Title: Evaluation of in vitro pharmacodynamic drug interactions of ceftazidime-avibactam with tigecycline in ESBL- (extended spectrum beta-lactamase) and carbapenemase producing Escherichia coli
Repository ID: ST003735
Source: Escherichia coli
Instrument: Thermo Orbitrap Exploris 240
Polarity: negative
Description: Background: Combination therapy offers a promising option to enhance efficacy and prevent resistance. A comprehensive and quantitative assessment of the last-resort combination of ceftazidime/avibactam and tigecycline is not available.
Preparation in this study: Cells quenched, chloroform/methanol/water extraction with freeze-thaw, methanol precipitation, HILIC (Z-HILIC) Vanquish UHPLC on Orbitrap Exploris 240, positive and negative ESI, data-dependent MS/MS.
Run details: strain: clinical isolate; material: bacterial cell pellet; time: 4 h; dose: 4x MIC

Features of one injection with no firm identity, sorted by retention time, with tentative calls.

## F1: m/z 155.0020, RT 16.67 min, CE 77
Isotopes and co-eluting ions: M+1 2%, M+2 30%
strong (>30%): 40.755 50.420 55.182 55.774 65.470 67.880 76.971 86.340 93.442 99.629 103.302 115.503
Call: Ion formula C3H7O5S-; adduct and structure open. A better scan would help confirm this.

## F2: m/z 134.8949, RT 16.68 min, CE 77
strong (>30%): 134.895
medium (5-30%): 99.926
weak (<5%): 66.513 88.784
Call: Reads as inorganic or metal-containing ion. A better scan would help confirm this.

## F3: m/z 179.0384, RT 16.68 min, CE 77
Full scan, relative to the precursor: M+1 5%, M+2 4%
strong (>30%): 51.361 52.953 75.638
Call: Tentative composition C6H11O4S-. A better scan would help confirm this. Some main peaks are unassigned, so the spectrum may be mixed.

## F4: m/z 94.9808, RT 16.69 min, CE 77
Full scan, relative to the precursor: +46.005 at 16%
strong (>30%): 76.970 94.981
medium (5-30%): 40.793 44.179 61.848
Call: Likely formula CH4O3S ([M-H]-, ion CH3O3S-). A better scan would help confirm this.
Peaks:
76.970 CHO2S-
94.981 CH3O3S- (precursor)
Chance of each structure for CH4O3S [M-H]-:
Methanesulfonic acid, CS(=O)(=O)O 0.29
C=S(=O)(O)O 0.05
hydroxymethanesulfinic acid, O=S(O)CO 0.03
something else 0.63

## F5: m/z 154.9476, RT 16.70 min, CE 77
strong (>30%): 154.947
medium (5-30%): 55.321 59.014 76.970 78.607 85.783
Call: Tentative composition C2H3O4S2-. A better scan would help confirm this. The spectrum may be mixed.
Peaks:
59.014 C2H3O2-
76.970 CHO2S-
154.947 C2H3O4S2- (precursor)

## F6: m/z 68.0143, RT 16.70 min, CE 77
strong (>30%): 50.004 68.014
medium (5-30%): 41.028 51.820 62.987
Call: Likely formula C3H3NO ([M-H]-, ion C3H2NO-).
Peaks:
50.004 C3N-
68.014 C3H2NO- (precursor)
Chance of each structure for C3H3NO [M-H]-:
2-aminocycloprop-2-en-1-one, Nc1cc1=O 0.26
Propiolamide, C#CC(N)=O 0.07
2-hydroxyprop-2-enenitrile, C=C(O)C#N 0.04
something else 0.63

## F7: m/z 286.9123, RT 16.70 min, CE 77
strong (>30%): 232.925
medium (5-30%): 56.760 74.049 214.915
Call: Reads as inorganic or metal-containing ion. A better scan would help confirm this.

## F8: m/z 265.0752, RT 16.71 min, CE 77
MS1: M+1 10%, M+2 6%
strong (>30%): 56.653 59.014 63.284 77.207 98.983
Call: Ion formula C10H17O6S-; adduct and structure open. A better scan would help confirm this. Some main peaks are unassigned, so the spectrum may be mixed.

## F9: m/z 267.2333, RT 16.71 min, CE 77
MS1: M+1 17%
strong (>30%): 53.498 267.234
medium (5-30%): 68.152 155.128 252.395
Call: Tentative composition C17H31O2-. A better scan would help confirm this. Some main peaks are unassigned, so the spectrum may be mixed.

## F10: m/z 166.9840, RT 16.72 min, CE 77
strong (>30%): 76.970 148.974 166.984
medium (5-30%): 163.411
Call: Reads as inorganic or metal-containing ion.

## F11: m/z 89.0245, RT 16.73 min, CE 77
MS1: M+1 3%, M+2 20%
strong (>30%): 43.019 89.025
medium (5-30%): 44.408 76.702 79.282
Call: Ion formula C3H5O3-; adduct and structure open. A better scan would help confirm this.
Peaks:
43.019 C2H3O-
89.025 C3H5O3- (precursor)

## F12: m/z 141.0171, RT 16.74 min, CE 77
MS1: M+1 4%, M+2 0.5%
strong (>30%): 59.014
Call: Tentative composition C4H6NaO4-. Another ion of the same compound would help confirm this.
Peaks:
59.014 C2H3O2-

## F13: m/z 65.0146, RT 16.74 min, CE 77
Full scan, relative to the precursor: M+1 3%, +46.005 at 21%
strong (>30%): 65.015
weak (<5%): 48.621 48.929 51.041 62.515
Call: Ion formula C3HN2-; adduct and structure open. A better scan would help confirm this.

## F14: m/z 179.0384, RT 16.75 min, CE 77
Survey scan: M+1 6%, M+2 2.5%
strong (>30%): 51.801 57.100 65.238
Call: Tentative composition C6H11O4S-. A better scan would help confirm this. Some main peaks are unassigned, so the spectrum may be mixed.

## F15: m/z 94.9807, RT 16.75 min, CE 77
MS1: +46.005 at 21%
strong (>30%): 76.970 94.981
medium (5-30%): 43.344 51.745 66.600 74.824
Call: Ion formula CH3O3S-; adduct and structure open. A better scan would help confirm this.
Peaks:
76.970 CHO2S-
94.981 CH3O3S- (precursor)
Chance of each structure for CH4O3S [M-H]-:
Methanesulfonic acid, CS(=O)(=O)O 0.22
C=S(=O)(O)O 0.05
hydroxymethanesulfinic acid, O=S(O)CO 0.03
something else 0.70

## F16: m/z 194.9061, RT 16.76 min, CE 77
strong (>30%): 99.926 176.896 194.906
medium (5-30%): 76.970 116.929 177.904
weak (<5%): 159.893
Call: Reads as inorganic or metal-containing ion.

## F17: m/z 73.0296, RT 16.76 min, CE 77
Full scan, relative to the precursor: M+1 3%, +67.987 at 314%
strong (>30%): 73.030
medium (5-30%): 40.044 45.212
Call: Tentative composition C3H5O2-. A better scan would help confirm this.

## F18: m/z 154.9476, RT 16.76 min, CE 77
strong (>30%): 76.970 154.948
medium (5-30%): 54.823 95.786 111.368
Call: Tentative composition C2H3O4S2-. A better scan would help confirm this. The spectrum may be mixed.
Peaks:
76.970 CHO2S-
154.948 C2H3O4S2- (precursor)

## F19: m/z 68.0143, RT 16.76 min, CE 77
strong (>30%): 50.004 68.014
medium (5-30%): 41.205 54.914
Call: Likely formula C3H3NO ([M-H]-, ion C3H2NO-). A better scan would help confirm this.
Peaks:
50.004 C3N-
68.014 C3H2NO- (precursor)
